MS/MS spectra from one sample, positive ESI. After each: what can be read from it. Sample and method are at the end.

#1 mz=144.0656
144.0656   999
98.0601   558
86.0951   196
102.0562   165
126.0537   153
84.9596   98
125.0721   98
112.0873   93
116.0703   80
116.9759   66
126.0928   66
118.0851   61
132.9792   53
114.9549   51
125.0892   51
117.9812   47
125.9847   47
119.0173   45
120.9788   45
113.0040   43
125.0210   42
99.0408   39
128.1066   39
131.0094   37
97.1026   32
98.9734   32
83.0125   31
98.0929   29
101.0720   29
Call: The ion is C6H10NO3+. tR 34 s.

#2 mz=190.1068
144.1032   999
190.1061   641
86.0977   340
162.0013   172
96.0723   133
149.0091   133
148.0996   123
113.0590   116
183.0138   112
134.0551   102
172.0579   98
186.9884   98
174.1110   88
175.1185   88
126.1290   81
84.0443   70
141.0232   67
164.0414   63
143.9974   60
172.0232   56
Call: Best ion formula, uncertain: C8H16NO4+. tR 43 s.

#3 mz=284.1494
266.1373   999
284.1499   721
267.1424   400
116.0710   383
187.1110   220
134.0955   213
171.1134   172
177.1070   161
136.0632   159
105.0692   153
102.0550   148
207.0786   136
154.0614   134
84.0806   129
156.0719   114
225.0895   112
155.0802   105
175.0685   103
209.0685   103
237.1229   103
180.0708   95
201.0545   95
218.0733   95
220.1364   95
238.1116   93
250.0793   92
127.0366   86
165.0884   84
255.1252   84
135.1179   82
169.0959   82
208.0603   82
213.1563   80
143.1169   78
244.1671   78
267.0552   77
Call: Best ion formula, uncertain: C14H22NO5+. tR 101 s.
Assigned peaks: 84.0806 C5H10N+; 102.0550 C4H8NO2+; 105.0692 C8H9+; 116.0710 C5H10NO2+; 134.0955 C9H12N+; 187.1110 C13H15O+ (CH7NO4 lost); 209.0685 C10H11NO4+•; 266.1373 C14H20NO4+ (H2O lost); 284.1499 C14H22NO5+ precursor

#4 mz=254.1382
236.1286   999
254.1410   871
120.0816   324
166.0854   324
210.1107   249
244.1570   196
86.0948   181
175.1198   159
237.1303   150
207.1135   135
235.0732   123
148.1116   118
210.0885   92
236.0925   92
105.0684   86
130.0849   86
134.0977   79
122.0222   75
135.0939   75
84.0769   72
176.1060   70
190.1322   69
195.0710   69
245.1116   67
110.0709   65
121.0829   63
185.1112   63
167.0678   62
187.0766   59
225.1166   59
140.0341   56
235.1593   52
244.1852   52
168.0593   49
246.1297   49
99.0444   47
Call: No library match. Tentative formulas, best first: C13H20NO4+ (score 0.90, explains 44%). The first would be C13H19NO4 as [M+H]+. If C13H20NO4+: assigned ions: 236.1286 C13H18NO3+, 176.1060 C11H14NO+, 166.0854 C9H12NO2+, 148.1116 C10H14N+, 140.0341 C6H6NO3+, 120.0816 C8H10N+, 99.0444 C5H7O2+. Losses from the precursor: H2O to 236.1286. tR 102 s.

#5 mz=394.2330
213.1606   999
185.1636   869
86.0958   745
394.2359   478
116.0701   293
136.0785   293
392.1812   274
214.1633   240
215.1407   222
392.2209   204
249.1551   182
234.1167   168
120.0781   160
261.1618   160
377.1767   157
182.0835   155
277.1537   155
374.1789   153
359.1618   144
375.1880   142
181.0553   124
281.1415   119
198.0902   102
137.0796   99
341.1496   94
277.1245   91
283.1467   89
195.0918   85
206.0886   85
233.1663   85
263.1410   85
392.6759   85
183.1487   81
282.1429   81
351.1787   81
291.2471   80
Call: Best ion formula, uncertain: C20H32N3O5+. tR 132 s.

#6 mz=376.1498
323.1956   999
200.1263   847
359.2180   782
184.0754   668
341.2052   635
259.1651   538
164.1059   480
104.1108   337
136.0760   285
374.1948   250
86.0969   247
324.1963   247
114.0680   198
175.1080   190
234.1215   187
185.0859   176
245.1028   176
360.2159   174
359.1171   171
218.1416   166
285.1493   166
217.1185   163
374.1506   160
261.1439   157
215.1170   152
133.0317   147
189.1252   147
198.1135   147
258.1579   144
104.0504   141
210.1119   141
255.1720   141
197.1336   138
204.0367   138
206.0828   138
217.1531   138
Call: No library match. No confident formula. Fragments with one fitting formula: 136.0760 C8H10NO+, 86.0969 C5H12N+. Commonly read as 136.0760 (tyrosine immonium), though other structures fit. tR 132 s.

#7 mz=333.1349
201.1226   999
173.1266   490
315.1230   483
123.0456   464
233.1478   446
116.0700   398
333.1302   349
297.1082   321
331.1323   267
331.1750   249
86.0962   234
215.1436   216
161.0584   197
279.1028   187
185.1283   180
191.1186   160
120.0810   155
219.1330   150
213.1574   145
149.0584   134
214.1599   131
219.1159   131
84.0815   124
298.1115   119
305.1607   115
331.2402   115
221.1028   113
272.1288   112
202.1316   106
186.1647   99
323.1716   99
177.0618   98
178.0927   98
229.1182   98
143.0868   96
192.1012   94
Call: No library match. No confident formula. Losses from the precursor: 3 H2O to 279.1028. Fragments with one fitting formula: 120.0810 C8H10N+, 116.0700 C5H10NO2+, 86.0962 C5H12N+, 84.0815 C5H10N+. Commonly read as 120.0810 (phenylalanine immonium), 86.0962 (leucine or isoleucine immonium), though other structures fit. tR 134 s.

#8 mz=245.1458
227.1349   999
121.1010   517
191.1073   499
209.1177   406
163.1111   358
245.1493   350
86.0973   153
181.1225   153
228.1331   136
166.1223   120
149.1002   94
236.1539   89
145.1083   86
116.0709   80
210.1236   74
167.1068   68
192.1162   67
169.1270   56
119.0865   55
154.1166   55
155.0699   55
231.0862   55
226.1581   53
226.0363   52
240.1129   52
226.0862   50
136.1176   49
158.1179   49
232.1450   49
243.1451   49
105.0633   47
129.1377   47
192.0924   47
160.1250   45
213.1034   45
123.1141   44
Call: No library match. No confident formula. Losses from the precursor: H2O to 227.1349. Fragments with one fitting formula: 86.0973 C5H12N+. Commonly read as 86.0973 (leucine or isoleucine immonium), though other structures fit. tR 150 s.

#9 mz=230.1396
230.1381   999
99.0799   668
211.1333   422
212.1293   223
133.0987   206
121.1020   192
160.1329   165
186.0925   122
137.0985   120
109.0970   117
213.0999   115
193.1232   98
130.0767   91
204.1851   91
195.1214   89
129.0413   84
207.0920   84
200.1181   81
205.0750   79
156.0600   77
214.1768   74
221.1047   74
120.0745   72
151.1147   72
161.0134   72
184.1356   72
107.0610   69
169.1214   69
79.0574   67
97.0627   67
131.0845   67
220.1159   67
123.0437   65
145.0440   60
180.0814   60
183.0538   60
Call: Best ion formula, uncertain: C11H20NO4+. This scan alone may not settle the call. tR 160 s.

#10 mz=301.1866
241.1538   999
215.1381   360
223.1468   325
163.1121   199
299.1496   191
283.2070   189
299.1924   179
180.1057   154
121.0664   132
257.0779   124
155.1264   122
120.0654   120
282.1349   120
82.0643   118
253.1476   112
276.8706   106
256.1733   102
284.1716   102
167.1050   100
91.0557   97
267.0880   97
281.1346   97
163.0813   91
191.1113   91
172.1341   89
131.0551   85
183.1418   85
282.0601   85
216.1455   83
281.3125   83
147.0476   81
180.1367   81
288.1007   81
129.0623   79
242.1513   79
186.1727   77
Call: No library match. No confident formula. Fragments with one fitting formula: 172.1341 C9H18NO2+, 120.0654 C4H10NO3+, 82.0643 C5H8N+. tR 169 s.

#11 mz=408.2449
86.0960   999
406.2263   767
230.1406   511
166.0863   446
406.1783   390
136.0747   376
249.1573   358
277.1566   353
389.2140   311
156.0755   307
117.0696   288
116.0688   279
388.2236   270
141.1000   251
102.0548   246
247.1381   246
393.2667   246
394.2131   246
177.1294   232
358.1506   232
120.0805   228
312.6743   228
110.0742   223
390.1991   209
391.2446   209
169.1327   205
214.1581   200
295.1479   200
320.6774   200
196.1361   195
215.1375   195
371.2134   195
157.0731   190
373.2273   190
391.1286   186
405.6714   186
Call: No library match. No confident formula. Fragments with one fitting formula: 120.0805 C8H10N+, 117.0696 C9H9+, 102.0548 C4H8NO2+, 86.0960 C5H12N+. Commonly read as 120.0805 (phenylalanine immonium), 86.0960 (leucine or isoleucine immonium), though other structures fit. tR 174 s.

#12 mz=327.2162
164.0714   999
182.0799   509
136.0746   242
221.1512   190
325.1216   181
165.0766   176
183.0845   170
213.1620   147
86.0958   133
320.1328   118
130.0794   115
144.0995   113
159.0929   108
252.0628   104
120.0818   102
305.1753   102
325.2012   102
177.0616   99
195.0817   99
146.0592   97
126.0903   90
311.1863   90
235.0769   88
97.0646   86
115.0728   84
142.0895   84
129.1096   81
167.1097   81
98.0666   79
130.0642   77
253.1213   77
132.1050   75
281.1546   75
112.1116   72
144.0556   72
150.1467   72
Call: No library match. No confident formula. Fragments with one fitting formula: 144.0556 C8H6N3+, 112.1116 C7H14N+, 86.0958 C5H12N+. tR 179 s.

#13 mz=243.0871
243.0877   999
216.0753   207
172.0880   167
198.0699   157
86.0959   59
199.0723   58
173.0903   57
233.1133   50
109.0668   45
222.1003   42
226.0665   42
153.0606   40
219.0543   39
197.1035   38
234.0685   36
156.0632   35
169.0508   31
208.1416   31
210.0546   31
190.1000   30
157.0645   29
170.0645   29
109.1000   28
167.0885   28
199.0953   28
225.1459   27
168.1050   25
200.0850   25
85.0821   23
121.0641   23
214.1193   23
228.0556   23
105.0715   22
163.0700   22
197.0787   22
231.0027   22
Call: The ion is C12H11N4O2+. tR 188 s.

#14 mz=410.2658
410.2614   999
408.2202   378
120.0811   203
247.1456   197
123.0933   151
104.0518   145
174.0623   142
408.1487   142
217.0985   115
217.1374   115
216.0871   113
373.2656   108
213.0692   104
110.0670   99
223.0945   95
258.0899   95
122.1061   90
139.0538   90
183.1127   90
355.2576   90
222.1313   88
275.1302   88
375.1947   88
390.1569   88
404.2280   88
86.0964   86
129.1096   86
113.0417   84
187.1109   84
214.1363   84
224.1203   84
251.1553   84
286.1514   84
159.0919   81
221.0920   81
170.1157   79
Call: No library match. No confident formula. Fragments with one fitting formula: 159.0919 C10H11N2+, 120.0811 C8H10N+, 86.0964 C5H12N+. Commonly read as 159.0919 (tryptophan immonium), 120.0811 (phenylalanine immonium), 86.0964 (leucine or isoleucine immonium), though other structures fit. tR 197 s.

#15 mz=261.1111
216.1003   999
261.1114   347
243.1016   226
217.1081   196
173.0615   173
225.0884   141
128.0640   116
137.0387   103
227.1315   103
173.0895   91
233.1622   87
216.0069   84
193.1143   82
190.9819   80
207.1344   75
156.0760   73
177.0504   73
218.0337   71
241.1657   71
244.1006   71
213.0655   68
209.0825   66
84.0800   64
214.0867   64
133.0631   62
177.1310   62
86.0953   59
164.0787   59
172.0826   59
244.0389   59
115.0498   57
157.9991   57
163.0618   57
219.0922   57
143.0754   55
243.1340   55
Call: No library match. No confident formula. Losses from the precursor: H2O to 243.1016. Fragments with one fitting formula: 156.0760 C6H10N3O2+, 115.0498 C4H7N2O2+, 84.0800 C5H10N+. tR 208 s.

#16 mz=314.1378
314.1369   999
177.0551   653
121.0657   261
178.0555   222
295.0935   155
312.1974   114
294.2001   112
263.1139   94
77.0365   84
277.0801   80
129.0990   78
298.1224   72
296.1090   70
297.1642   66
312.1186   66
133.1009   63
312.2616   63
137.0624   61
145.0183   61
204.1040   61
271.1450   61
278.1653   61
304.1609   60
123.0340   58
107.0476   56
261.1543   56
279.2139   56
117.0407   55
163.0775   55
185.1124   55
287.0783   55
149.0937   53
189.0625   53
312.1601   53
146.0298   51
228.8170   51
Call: Tentatively feruloyltyramine, COc1cc(C=CC(=O)NCCc2ccc(O)cc2)ccc1O or a related isomer (C18H19NO4, [M+H]+). tR 221 s.

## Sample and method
Source: Mus musculus
MS platform: maXis
Preparation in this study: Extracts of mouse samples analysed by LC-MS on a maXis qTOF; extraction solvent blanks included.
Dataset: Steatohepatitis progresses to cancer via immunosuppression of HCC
